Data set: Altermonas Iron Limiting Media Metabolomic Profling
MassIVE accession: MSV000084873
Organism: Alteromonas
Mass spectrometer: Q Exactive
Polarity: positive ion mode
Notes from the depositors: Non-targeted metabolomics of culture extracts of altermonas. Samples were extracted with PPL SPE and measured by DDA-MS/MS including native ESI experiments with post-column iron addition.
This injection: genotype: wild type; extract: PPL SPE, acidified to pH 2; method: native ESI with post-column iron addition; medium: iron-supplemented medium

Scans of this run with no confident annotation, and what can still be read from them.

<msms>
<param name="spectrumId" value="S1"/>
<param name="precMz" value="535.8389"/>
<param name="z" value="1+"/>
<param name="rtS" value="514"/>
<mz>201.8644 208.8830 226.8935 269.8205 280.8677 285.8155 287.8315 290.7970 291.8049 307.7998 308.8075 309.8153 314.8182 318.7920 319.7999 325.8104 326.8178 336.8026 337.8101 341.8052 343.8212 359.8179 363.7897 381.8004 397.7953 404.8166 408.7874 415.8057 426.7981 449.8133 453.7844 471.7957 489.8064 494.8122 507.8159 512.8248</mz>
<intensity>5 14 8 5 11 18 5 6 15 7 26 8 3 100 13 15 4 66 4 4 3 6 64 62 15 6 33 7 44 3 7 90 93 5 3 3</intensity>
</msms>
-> Likely inorganic or metal-containing ion. (p = 0.80)

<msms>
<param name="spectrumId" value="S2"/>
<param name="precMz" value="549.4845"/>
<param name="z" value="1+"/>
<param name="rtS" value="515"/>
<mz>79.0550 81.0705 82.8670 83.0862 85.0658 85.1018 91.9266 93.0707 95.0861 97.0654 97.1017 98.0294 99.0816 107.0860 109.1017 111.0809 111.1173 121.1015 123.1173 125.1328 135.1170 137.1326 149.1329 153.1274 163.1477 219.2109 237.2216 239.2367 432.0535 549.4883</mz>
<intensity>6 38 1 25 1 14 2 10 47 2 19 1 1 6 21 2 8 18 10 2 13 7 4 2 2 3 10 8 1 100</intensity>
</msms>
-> Fragments with one fitting formula: 149.1329 C11H17+, 137.1326 C10H17+, 135.1170 C10H15+, 123.1173 C9H15+, 121.1015 C9H13+, 111.1173 C8H15+, 109.1017 C8H13+, 107.0860 C8H11+, 97.1017 C7H13+, 95.0861 C7H11+, 93.0707 C7H9+, 85.1018 C6H13+, 83.0862 C6H11+, 81.0705 C6H9+, 79.0550 C6H7+. Formula candidates: C30H65N2O6+ 0.15.

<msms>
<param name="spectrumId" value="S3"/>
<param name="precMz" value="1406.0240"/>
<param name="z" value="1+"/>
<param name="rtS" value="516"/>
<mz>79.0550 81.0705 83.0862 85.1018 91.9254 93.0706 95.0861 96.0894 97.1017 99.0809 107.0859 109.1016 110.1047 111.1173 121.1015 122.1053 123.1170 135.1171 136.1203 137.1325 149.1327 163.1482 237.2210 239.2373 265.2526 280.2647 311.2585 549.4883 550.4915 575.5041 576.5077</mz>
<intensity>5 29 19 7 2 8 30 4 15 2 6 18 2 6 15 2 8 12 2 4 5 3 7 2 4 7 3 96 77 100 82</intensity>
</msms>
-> Composition C74H148N2NaO16P2+; not identified further. This ion alone may not settle the call. Some main peaks are unassigned, so the spectrum may be mixed.

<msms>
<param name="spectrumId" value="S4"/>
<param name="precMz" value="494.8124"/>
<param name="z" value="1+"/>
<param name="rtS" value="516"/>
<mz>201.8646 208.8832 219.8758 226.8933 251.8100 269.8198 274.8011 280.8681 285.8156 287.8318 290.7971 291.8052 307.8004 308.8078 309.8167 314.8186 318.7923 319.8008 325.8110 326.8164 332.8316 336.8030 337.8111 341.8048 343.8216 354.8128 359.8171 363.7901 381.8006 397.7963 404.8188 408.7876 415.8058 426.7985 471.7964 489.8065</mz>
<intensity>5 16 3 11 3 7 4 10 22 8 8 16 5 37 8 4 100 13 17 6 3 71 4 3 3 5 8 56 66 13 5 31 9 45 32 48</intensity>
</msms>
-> Likely inorganic or metal-containing ion. (p = 0.80)

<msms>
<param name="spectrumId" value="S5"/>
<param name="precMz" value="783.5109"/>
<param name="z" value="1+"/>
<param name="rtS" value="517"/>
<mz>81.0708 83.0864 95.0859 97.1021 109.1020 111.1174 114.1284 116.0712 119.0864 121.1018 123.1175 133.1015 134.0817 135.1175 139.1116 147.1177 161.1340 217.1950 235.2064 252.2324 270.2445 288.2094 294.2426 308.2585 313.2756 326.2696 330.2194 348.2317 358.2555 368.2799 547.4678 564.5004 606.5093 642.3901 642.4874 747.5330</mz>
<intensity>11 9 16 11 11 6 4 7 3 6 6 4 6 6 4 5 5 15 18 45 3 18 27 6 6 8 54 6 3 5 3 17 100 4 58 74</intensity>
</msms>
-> Neutral losses: HCl to 747.5330. Fragments with one fitting formula: 135.1175 C10H15+, 134.0817 C5H12NO3+, 123.1175 C9H15+, 121.1018 C9H13+, 116.0712 C5H10NO2+, 111.1174 C8H15+, 109.1020 C8H13+, 95.0859 C7H11+.

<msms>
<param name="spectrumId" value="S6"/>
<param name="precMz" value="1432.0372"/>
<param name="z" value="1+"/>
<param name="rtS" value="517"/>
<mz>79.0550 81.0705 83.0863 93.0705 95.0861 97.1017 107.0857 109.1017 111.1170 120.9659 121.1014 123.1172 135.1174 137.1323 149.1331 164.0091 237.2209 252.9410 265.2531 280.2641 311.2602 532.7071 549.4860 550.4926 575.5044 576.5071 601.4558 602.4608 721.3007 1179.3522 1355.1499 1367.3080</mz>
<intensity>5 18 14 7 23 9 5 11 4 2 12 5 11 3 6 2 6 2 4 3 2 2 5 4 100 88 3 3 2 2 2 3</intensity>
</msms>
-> Composition C78H149N2O16P2+; not identified further. This ion alone may not settle the call. Some main peaks are unassigned, so the spectrum may be mixed.

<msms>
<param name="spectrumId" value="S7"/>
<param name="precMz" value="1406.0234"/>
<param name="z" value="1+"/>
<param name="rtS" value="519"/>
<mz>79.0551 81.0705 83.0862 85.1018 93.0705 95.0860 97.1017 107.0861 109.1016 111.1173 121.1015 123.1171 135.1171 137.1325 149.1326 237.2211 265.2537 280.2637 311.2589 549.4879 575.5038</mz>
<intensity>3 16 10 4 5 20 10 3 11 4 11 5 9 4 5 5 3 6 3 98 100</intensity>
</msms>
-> Composition C74H148N2NaO16P2+; not identified further. This ion alone may not settle the call. Some main peaks are unassigned, so the spectrum may be mixed.

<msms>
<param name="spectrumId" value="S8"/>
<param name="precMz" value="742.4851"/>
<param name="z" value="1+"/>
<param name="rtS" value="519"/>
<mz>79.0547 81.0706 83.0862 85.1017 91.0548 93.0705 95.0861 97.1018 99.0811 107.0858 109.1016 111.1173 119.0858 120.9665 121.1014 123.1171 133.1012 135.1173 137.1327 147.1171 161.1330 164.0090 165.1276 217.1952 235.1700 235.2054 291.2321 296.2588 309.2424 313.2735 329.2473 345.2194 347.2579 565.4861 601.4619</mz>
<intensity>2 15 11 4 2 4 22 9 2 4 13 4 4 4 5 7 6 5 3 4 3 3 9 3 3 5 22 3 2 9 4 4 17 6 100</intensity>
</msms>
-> Fragments with one fitting formula: 165.1276 C11H17O+, 135.1173 C10H15+, 133.1012 C10H13+, 123.1171 C9H15+, 121.1014 C9H13+, 109.1016 C8H13+, 97.1018 C7H13+, 95.0861 C7H11+, 83.0862 C6H11+, 81.0706 C6H9+. Formula candidates: C36H73NO12P+ 0.13.

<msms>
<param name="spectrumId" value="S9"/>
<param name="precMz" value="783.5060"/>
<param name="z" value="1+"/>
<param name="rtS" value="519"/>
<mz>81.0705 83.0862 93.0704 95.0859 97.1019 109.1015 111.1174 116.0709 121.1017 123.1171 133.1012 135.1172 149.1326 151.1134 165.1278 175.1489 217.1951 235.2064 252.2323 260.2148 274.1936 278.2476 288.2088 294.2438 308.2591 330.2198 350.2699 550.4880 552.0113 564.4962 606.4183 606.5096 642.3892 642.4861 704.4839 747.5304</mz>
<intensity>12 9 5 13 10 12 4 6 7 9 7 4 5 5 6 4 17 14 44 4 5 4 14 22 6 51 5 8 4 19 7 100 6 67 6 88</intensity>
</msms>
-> Neutral losses: HCl to 747.5304, C2H8NO4P to 642.4861. Fragments with one fitting formula: 165.1278 C11H17O+, 133.1012 C10H13+, 123.1171 C9H15+, 121.1017 C9H13+, 116.0709 C5H10NO2+, 109.1015 C8H13+, 97.1019 C7H13+, 95.0859 C7H11+, 83.0862 C6H11+, 81.0705 C6H9+.

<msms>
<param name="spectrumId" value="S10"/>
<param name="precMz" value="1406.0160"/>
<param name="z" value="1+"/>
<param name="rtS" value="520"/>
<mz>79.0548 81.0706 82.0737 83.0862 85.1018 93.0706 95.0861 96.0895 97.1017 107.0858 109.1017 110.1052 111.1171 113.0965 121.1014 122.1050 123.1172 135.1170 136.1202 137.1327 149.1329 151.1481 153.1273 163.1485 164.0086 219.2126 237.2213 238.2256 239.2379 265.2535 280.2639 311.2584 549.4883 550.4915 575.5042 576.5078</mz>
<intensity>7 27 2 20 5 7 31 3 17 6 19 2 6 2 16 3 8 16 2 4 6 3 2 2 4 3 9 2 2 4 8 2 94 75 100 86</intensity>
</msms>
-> Ion formula probably C74H148N2NaO16P2+. This ion alone may not settle the call. Some main peaks are unassigned, so the spectrum may be mixed.

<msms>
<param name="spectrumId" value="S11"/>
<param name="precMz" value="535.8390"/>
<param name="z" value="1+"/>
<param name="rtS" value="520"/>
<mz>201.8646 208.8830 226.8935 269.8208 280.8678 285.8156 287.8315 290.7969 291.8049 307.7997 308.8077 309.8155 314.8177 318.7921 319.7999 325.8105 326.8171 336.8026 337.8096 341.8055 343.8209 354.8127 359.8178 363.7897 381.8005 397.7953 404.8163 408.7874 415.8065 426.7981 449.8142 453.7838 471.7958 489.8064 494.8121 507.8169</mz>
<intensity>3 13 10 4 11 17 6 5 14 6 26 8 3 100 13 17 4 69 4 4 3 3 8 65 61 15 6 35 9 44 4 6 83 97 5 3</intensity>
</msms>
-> Likely inorganic or metal-containing ion. (p = 0.80)

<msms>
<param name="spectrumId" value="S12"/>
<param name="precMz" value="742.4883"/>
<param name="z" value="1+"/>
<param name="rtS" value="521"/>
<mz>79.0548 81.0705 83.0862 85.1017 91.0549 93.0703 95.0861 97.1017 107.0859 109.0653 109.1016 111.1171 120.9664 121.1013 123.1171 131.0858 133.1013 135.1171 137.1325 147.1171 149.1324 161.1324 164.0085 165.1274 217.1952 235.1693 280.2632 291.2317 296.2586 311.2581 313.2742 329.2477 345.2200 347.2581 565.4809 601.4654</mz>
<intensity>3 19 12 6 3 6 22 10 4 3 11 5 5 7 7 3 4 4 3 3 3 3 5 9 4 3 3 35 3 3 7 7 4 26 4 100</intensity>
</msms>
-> Fragments with one fitting formula: 165.1274 C11H17O+, 123.1171 C9H15+, 121.1013 C9H13+, 109.1016 C8H13+, 97.1017 C7H13+, 95.0861 C7H11+, 93.0703 C7H9+, 85.1017 C6H13+, 83.0862 C6H11+, 81.0705 C6H9+. Formula candidates: C43H68NO9+ 0.31.

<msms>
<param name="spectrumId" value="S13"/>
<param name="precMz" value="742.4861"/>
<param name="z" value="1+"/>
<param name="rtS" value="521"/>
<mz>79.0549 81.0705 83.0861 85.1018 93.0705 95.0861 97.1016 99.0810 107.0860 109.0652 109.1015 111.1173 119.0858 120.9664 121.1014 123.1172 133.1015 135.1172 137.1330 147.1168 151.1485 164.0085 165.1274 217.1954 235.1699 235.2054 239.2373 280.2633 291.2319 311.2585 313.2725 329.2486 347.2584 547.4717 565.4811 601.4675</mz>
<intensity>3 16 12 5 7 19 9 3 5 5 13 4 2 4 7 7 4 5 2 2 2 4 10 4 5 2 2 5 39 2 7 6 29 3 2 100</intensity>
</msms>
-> Neutral losses: C2H8NO4P to 601.4675. Fragments with one fitting formula: 135.1172 C10H15+, 123.1172 C9H15+, 121.1014 C9H13+, 109.1015 C8H13+, 107.0860 C8H11+, 97.1016 C7H13+, 95.0861 C7H11+, 93.0705 C7H9+, 85.1018 C6H13+, 83.0861 C6H11+, 81.0705 C6H9+.

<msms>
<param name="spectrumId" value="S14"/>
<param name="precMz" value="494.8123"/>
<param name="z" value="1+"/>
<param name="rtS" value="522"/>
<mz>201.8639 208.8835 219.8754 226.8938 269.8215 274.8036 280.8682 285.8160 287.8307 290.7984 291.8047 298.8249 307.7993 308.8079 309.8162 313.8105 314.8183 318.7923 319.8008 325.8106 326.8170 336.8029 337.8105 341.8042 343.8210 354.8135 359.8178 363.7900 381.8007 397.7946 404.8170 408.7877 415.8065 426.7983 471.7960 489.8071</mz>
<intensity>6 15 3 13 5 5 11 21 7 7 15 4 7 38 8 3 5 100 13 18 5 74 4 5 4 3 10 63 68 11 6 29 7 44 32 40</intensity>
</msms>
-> Likely inorganic or metal-containing ion. (p = 0.80)

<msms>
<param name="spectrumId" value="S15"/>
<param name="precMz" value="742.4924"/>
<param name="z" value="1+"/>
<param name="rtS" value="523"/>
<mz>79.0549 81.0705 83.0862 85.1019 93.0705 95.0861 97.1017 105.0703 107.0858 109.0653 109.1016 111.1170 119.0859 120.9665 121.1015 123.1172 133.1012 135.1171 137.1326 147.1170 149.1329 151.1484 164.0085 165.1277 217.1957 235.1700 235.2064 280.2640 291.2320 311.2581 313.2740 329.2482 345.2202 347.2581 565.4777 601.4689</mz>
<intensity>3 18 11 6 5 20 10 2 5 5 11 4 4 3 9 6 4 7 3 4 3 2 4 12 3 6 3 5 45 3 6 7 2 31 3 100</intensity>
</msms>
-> Fragments with one fitting formula: 165.1277 C11H17O+, 135.1171 C10H15+, 123.1172 C9H15+, 121.1015 C9H13+, 109.1016 C8H13+, 109.0653 C7H9O+, 107.0858 C8H11+, 97.1017 C7H13+, 95.0861 C7H11+, 85.1019 C6H13+, 83.0862 C6H11+, 81.0705 C6H9+. Formula candidates: C40H72NO9S+ 0.16; C43H68NO9+ 0.09.

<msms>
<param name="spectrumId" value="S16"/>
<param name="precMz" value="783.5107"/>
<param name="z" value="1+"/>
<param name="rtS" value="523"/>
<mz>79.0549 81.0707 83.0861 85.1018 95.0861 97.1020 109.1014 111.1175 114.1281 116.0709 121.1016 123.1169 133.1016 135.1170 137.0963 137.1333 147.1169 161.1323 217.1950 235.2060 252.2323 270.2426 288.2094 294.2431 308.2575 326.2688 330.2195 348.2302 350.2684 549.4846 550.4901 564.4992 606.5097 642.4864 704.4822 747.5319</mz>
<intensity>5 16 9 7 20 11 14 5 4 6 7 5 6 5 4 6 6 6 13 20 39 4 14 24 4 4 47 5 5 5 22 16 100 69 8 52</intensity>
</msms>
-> Neutral losses: HCl to 747.5319. Fragments with one fitting formula: 161.1323 C12H17+, 147.1169 C11H15+, 137.1333 C10H17+, 135.1170 C10H15+, 133.1016 C10H13+, 123.1169 C9H15+, 121.1016 C9H13+, 116.0709 C5H10NO2+, 109.1014 C8H13+, 97.1020 C7H13+, 95.0861 C7H11+, 85.1018 C6H13+, 83.0861 C6H11+, 81.0707 C6H9+.
